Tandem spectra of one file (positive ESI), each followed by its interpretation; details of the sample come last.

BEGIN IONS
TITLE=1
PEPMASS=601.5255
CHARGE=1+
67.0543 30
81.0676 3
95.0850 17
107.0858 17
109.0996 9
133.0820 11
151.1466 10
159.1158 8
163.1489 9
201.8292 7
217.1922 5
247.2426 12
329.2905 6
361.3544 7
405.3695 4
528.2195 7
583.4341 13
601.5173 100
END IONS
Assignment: Best ion formula, uncertain: C39H69O4+. Estimated probability 0.55. Eluted at 6.9 min.
Peak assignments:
- 601.5173 C39H69O4+ precursor
- 405.3695 C27H49O2+
- 247.2426 C18H31+
- 163.1489 C12H19+
- 159.1158 C12H15+
- 107.0858 C8H11+
- 95.0850 C7H11+
- 67.0543 C5H7+

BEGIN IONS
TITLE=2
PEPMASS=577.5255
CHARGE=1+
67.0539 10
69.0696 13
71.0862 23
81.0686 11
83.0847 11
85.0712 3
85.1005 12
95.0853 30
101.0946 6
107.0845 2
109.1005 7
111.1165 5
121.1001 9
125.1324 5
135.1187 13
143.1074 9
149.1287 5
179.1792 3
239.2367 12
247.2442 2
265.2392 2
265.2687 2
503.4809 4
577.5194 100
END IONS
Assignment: Ion C37H69O4+, likely [M+H-H2O]+ of C37H70O5; structure open. Class: Glycerolipids. Estimated probability 0.79. Eluted at 7.0 min.
Peak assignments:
- 577.5194 C37H69O4+ precursor
- 503.4809 C34H63O2+ (C3H6O2 lost)
- 239.2367 C16H31O+
- 179.1792 C13H23+
- 143.1074 C8H15O2+
- 125.1324 C9H17+
- 121.1001 C9H13+
- 111.1165 C8H15+
- 109.1005 C8H13+
- 107.0845 C8H11+
- 95.0853 C7H11+
- 85.1005 C6H13+
- 83.0847 C6H11+
- 71.0862 C5H11+
- 69.0696 C5H9+
- 67.0539 C5H7+

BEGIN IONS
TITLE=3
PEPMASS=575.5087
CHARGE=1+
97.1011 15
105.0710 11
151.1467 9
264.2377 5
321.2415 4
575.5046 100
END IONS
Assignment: Best ion formula, uncertain: C37H67O4+. This scan alone may not settle the call. Eluted at 6.8 min.

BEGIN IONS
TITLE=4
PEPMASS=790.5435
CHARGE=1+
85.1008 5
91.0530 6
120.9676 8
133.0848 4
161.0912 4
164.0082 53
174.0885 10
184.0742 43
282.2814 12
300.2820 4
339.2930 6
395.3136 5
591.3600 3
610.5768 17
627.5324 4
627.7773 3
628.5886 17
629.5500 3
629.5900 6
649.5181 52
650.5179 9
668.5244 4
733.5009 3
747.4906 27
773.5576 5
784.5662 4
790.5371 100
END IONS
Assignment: Best ion formula, uncertain: C43H78NNaO8P+. Class: Glycerophospholipids. Estimated probability 0.74. Eluted at 6.7 min.
Peak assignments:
- 790.5371 C43H78NNaO8P+ precursor
- 747.4906 C41H73NaO8P+ (C2H5N lost)
- 650.5179 C42H68NO4+
- 610.5768 C38H76NO4+
- 339.2930 C24H37N+•
- 174.0885 C9H13NNaO+
- 164.0082 C2H8NNaO4P+
- 120.9676 C2H2O4P+
- 91.0530 C7H7+
- 85.1008 C6H13+

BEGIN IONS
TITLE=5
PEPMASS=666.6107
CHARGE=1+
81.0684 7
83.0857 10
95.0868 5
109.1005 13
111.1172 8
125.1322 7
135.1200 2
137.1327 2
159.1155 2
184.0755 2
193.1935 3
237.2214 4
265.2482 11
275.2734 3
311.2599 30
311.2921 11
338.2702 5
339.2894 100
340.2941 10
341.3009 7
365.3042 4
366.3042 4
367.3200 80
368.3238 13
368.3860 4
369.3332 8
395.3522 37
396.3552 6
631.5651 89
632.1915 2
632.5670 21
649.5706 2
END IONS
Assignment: Best ion formula, uncertain: C41H80NO5+. This scan alone may not settle the call. Estimated probability 0.74. Eluted at 7.2 min.
Peak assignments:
- 631.5651 C41H75O4+ (H2O + NH3 lost)
- 395.3522 C25H47O3+
- 368.3860 C24H50NO+
- 367.3200 C23H43O3+
- 339.2894 C21H39O3+
- 338.2702 C20H36NO3+
- 311.2921 C20H39O2+
- 311.2599 C22H33N+•
- 237.2214 C16H29O+
- 125.1322 C9H17+
- 111.1172 C8H15+
- 109.1005 C8H13+
- 83.0857 C6H11+

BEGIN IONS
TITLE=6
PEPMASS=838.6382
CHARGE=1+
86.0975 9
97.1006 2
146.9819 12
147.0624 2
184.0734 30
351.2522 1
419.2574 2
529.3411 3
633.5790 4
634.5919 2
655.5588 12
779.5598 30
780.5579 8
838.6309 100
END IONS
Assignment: Best ion formula, uncertain: C46H90NNaO8P+. Class: Glycerophospholipids. This scan alone may not settle the call. Estimated probability 0.69. Eluted at 7.0 min.
Peak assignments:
- 838.6309 C46H90NNaO8P+ precursor
- 779.5598 C43H81NaO8P+ (C3H9N lost)
- 146.9819 C2H5NaO4P+
- 97.1006 C7H13+

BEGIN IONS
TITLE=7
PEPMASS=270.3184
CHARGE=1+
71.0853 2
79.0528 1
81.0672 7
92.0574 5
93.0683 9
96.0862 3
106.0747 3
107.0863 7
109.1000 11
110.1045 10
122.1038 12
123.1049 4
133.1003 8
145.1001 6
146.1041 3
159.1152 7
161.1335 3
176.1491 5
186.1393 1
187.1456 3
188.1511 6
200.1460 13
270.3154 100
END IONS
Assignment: Best ion formula, uncertain: C18H40N+. This scan alone may not settle the call. Eluted at 7.3 min.

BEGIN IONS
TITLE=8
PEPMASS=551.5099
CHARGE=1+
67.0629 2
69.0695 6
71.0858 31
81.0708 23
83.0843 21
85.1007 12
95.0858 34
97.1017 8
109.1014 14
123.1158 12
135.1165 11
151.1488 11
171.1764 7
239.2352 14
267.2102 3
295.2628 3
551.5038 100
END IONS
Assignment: Ion C35H67O4+, likely [M+H-H2O]+ of C35H68O5; structure open. Class: Glycerolipids. Estimated probability 0.86. Eluted at 7.0 min.
Peak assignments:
- 551.5038 C35H67O4+ precursor
- 295.2628 C19H35O2+
- 267.2102 C20H27+
- 239.2352 C16H31O+
- 151.1488 C11H19+
- 135.1165 C10H15+
- 123.1158 C9H15+
- 109.1014 C8H13+
- 97.1017 C7H13+
- 95.0858 C7H11+
- 85.1007 C6H13+
- 83.0843 C6H11+
- 81.0708 C6H9+
- 71.0858 C5H11+
- 69.0695 C5H9+

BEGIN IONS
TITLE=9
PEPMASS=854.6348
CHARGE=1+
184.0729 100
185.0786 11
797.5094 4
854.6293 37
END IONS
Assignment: Probably PC 40:4;O, C48H88NO9P, as [M+H]+. Estimated probability 0.81. Eluted at 6.5 min.
Peak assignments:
- 854.6293 C48H89NO9P+ precursor
- 184.0729 C5H15NO4P+

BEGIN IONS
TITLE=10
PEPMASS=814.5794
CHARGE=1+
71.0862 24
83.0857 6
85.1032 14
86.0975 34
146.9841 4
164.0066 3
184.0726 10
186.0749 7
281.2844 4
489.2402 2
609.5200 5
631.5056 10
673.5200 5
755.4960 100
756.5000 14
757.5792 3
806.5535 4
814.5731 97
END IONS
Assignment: Probably PC O-38:6, C46H82NO7P, as [M+Na]+. Estimated probability 0.75. Eluted at 6.4 min.
Peak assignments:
- 814.5731 C46H82NNaO7P+ precursor
- 755.4960 C43H73NaO7P+ (C3H9N lost)
- 281.2844 C19H37O+
- 186.0749 C8H12NO4+
- 146.9841 C4H4O4P+
- 83.0857 C6H11+
- 71.0862 C5H11+

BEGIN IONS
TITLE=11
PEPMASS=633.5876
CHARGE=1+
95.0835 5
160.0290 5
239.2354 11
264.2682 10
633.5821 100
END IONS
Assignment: Best ion formula, uncertain: C41H77O4+. Eluted at 7.3 min.

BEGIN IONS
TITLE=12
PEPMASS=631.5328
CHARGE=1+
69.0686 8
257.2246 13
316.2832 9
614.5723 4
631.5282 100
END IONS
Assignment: Best ion formula, uncertain: C38H72NaO5+. This ion alone may not settle the call. Eluted at 7.1 min.

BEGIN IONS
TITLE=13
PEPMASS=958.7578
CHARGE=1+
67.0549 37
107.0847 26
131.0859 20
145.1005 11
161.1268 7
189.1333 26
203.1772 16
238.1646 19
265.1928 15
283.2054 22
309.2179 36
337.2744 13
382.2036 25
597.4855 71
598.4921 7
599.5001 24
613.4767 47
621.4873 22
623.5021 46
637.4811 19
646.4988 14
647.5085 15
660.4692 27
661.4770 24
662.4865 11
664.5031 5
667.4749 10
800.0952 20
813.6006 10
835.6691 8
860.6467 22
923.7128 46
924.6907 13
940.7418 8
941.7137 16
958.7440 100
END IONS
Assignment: Precursor loses H2O to 940.7418, H2O + NH3 to 923.7128. Fragments with one fitting formula: 145.1005 C11H13+, 131.0859 C10H11+, 107.0847 C8H11+, 67.0549 C5H7+. Eluted at 7.1 min.

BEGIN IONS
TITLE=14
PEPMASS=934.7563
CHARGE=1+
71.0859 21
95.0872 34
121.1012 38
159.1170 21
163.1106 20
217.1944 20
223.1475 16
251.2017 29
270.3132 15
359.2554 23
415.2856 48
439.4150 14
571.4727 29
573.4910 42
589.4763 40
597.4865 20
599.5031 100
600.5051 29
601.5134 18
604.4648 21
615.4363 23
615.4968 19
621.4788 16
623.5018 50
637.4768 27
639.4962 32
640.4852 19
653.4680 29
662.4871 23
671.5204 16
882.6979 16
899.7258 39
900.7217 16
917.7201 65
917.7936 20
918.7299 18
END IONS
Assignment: Best ion formula, uncertain: C57H101NNaO7+. This ion alone may not settle the call. Estimated probability 0.69. Eluted at 7.2 min.
Peak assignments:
- 918.7299 C57H99NaO7+•
- 917.7201 C57H98NaO7+ (NH3 lost)
- 662.4871 C41H67NaO5+•
- 637.4768 C39H66NaO5+
- 601.5134 C37H70NaO4+
- 589.4763 C35H66NaO5+
- 573.4910 C37H65O4+
- 439.4150 C28H55O3+
- 415.2856 C26H39O4+
- 251.2017 C16H27O2+
- 223.1475 C17H19+
- 217.1944 C16H25+
- 163.1106 C11H15O+
- 159.1170 C12H15+
- 121.1012 C9H13+
- 71.0859 C5H11+

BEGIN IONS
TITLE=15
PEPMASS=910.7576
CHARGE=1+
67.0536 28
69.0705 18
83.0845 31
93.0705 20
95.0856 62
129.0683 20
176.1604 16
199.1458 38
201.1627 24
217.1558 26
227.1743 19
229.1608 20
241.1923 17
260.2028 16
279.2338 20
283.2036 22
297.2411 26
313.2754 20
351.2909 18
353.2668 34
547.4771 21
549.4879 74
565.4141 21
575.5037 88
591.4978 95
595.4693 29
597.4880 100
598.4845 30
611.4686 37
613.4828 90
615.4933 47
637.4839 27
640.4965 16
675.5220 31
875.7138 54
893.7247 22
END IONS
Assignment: Best ion formula, uncertain: C57H100NO7+. Estimated probability 0.57. Eluted at 7.3 min.
Peak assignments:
- 893.7247 C57H97O7+ (NH3 lost)
- 875.7138 C57H95O6+ (H2O + NH3 lost)
- 675.5220 C41H71O7+
- 640.4965 C40H66NO5+
- 637.4839 C41H65O5+
- 613.4828 C39H65O5+
- 611.4686 C39H63O5+
- 598.4845 C38H64NO4+
- 597.4880 C39H65O4+
- 595.4693 C39H63O4+
- 591.4978 C37H67O5+
- 575.5037 C37H67O4+
- 565.4141 C36H55NO4+•
- 549.4879 C35H65O4+
- 353.2668 C21H37O4+
- 297.2411 C18H33O3+
- 283.2036 C20H27O+
- 201.1627 C15H21+
- 95.0856 C7H11+
- 93.0705 C7H9+
- 83.0845 C6H11+
- 69.0705 C5H9+
- 67.0536 C5H7+

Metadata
Instrument: 6560 Q-TOF LC/MS
Study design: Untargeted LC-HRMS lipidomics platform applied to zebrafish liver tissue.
Run type: pooled QC
Dataset: Lipidomics of zebrafish liver tissues
MassIVE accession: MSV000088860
